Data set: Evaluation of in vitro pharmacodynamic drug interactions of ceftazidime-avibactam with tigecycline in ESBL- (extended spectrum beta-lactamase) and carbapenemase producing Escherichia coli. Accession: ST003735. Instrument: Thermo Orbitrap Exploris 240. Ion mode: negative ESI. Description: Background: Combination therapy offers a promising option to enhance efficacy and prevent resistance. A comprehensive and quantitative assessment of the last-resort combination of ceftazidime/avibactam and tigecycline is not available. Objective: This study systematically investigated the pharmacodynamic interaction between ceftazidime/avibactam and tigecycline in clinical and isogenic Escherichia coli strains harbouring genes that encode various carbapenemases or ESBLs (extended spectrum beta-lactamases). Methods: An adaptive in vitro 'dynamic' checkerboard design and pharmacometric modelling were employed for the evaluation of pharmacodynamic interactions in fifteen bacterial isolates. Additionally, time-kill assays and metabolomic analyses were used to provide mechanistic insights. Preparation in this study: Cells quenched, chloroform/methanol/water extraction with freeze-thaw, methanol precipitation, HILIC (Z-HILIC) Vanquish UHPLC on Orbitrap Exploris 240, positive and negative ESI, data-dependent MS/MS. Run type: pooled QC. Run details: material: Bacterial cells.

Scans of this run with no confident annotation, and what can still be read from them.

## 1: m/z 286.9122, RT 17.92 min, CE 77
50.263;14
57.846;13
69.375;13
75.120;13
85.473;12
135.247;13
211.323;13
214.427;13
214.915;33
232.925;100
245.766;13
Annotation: Reads as inorganic or metal-containing ion. A better scan would help confirm this.

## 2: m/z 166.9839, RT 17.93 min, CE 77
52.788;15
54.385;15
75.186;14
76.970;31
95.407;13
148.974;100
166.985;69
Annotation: Reads as inorganic or metal-containing ion.

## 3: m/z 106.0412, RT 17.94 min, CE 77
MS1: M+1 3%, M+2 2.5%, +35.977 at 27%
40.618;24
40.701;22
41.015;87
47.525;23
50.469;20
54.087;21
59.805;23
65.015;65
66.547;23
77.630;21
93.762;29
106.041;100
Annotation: C5H4N3-; most likely C5H5N3 as [M-H]-. No structure assigned.

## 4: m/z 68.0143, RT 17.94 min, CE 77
46.139;10
50.004;62 C3N- (loss of H2O)
68.014;100 C3H2NO- (precursor)
Annotation: C3H2NO-; most likely C3H3NO as [M-H]-. No structure assigned. A better scan would help confirm this.

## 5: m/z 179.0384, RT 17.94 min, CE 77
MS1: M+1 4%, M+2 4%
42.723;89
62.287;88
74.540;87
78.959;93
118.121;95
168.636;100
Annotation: Best ion formula, uncertain: C6H11O4S-. This ion alone may not settle the call. Much of the strong signal is not assigned to this ion.

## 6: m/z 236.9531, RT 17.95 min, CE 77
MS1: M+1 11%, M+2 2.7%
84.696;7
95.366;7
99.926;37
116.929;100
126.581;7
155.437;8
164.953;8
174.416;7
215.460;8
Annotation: Reads as inorganic or metal-containing ion. A better scan would help confirm this.

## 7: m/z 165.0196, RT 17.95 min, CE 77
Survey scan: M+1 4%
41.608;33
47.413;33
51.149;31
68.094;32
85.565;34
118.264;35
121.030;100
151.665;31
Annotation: C8H5O4-; most likely C8H6O4 as [M-H]-. No structure assigned. Much of the strong signal is not assigned to this ion.

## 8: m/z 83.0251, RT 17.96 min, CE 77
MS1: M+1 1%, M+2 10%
41.015;37
62.489;4
68.002;5 C2N2O-•
80.630;4
83.025;100 C3H3N2O- (precursor)
Annotation: C3H3N2O-; most likely C3H4N2O as [M-H]-. No structure assigned.
Structure candidates for C3H4N2O [M-H]-, most likely first: N-cyanoacetamide, CC(=O)NC#N: 39%; something else: 61%
